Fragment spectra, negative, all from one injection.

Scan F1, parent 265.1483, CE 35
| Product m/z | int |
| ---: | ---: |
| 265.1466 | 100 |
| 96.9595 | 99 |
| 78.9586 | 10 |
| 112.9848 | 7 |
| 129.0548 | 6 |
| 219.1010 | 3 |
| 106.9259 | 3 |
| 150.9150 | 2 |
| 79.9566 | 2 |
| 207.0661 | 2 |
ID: Ion C12H25O4S-, likely [M-H]- of C12H26O4S; structure open. Class: Organic sulfuric acids and derivatives. A better scan would help confirm this. Retention 9.0 min.
Fragment ions: 265.1466 precursor; 129.0548 C6H9O3- (C6H16OS lost); 96.9595 HO4S- (C12H24 lost)
Chance of each structure for C12H26O4S [M-H]-: Dodecyl sulfate, CCCCCCCCCCCCOS(=O)(=O)O: 0.29; dodecan-5-yl hydrogen sulfate, CCCCCCCC(CCCC)OS(=O)(=O)O: 0.06; 7-methylundecyl hydrogen sulfate, CCCCC(C)CCCCCCOS(=O)(=O)O: 0.04; dodecan-4-yl hydrogen sulfate, CCCCCCCCC(CCC)OS(=O)(=O)O: 0.04; 5-methylundecyl hydrogen sulfate, CCCCCCC(C)CCCCOS(=O)(=O)O: 0.04; other: 0.53

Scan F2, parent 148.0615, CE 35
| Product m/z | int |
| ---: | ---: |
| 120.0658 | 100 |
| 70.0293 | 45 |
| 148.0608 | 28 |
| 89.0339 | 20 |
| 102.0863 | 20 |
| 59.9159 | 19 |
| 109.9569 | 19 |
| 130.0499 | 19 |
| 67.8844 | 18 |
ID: Tentative composition C5H10NO4-. Retention 9.0 min.
Fragment ions: 148.0608 precursor; 130.0499 C5H8NO3- (H2O lost); 120.0658 C4H10NO3- (CO lost); 70.0293 C3H4NO- (C2H6O3 lost)

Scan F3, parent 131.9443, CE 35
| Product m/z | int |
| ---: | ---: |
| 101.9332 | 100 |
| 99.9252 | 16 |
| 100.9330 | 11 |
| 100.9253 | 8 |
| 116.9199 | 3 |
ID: Likely inorganic or metal-containing ion. Retention 9.0 min.

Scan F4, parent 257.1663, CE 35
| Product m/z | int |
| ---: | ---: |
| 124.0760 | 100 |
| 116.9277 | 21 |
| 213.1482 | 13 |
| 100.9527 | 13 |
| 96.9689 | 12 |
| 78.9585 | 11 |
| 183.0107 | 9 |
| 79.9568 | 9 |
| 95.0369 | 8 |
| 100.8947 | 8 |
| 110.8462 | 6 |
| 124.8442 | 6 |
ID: Candidate ion formulas, none certain: C16H21N2O- (28% of fragment height). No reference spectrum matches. Retention 9.0 min.

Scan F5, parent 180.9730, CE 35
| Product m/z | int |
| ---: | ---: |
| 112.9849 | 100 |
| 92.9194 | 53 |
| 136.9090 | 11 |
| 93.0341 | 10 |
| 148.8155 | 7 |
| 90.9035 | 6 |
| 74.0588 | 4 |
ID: Likely inorganic or metal-containing ion. The spectrum may be mixed. Retention 9.0 min.

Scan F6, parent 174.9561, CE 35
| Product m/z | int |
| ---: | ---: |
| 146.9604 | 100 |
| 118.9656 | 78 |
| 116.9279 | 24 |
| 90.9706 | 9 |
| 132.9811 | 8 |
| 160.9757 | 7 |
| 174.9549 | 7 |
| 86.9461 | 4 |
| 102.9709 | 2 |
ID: Likely calcium adduct ion: CaC3H3O6-. Retention 9.0 min.

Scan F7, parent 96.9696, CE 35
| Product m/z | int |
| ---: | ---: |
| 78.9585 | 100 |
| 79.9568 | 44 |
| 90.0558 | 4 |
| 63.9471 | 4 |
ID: Likely inorganic or metal-containing ion. The spectrum may be mixed. Retention 9.0 min.

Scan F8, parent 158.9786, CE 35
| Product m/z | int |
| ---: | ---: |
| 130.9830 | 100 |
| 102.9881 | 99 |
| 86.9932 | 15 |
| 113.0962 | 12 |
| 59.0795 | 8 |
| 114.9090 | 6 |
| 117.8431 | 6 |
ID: Likely magnesium adduct ion: MgC3H3O6-. A better scan would help confirm this. Retention 9.0 min.

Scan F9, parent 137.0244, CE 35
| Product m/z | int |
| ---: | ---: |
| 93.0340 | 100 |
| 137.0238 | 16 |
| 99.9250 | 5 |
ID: Composition C7H5O3-; not identified further. A better scan would help confirm this. Retention 9.0 min.
Fragment ions: 137.0238 precursor; 93.0340 C6H5O- (CO2 lost)

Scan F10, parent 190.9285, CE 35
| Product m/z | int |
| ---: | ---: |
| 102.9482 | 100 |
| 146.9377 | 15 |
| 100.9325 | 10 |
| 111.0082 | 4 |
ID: Likely inorganic or metal-containing ion. Retention 9.0 min.

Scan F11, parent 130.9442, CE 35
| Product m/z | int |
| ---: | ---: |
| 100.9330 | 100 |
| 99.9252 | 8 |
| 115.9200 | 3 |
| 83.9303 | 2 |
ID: Likely inorganic or metal-containing ion. Retention 9.0 min.

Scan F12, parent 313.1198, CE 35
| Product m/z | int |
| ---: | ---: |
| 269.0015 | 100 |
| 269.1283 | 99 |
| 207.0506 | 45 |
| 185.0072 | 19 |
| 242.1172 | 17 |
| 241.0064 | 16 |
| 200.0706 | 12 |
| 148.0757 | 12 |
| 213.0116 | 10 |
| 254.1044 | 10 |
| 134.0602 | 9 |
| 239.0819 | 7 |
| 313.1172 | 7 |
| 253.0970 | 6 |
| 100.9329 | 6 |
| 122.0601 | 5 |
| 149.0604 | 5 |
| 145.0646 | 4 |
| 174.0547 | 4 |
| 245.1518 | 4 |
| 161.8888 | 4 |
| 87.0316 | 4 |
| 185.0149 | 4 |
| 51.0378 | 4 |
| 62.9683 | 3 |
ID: Ion C17H17N2O4-, likely [M-H]- of C17H18N2O4; structure open. The spectrum may be mixed. Retention 9.0 min.

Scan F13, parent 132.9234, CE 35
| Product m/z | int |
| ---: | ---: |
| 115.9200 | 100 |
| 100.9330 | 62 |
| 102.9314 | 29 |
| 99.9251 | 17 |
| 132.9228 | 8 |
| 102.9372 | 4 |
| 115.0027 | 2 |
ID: Likely inorganic or metal-containing ion. Retention 9.0 min.

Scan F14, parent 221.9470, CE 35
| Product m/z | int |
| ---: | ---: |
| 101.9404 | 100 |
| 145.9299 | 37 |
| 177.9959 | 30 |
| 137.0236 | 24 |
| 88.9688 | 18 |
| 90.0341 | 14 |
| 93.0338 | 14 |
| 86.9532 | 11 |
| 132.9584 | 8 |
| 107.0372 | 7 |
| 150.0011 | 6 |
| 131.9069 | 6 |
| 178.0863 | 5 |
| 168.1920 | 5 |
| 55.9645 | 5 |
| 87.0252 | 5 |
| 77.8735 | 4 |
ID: Likely iron adduct ion: FeC4H6O7-. Retention 9.0 min.

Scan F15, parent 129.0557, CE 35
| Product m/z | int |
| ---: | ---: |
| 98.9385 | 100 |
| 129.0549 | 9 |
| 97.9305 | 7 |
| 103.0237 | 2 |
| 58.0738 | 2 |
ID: Tentative composition C6H9O3-. Much of the strong signal is not assigned to this ion. Retention 9.0 min.

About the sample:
Organism or sample type: Homo sapiens
Acquired on: Thermo Fusion Tribrid Orbitrap
Preparation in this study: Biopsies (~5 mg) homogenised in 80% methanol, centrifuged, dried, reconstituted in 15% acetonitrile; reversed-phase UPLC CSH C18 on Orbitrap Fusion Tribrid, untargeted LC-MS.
This injection: material: colon biopsy; clinical group: ulcerative colitis; treatment: before FMT-AID; chromatography: Reversed phase; ACQUITY UPLC CSH C18 (100 x 1 mm, 1.7 um); sample source: Biopsy
Project: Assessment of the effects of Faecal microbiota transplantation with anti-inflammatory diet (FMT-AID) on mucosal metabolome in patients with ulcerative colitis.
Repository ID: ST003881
